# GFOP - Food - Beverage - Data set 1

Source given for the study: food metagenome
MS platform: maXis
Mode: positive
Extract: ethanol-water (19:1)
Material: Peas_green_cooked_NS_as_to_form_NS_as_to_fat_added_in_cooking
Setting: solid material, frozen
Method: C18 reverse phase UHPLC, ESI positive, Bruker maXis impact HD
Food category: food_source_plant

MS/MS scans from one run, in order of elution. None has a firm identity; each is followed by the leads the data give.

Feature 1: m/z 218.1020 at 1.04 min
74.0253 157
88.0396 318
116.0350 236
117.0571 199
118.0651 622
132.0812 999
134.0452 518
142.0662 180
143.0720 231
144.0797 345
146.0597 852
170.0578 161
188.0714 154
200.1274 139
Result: Ion formula C9H16NO5+; adduct and structure open. Class: Carboxylic acids and derivatives. This scan alone may not settle the call.

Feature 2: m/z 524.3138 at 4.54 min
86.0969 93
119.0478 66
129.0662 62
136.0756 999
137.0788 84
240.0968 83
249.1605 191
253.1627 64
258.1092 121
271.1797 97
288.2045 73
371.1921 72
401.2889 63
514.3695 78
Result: Low-mass fragments fit 136.0756 C8H10NO+, 86.0969 C5H12N+. Often a marker: 136.0756 (tyrosine immonium); isomers are possible. No formula scored well. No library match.

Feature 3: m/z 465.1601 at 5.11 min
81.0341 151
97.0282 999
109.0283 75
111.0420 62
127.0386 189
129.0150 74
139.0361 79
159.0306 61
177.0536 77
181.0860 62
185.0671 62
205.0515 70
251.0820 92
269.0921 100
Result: Low-mass fragments fit 109.0283 C6H5O2+, 81.0341 C5H5O+. No formula scored well. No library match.
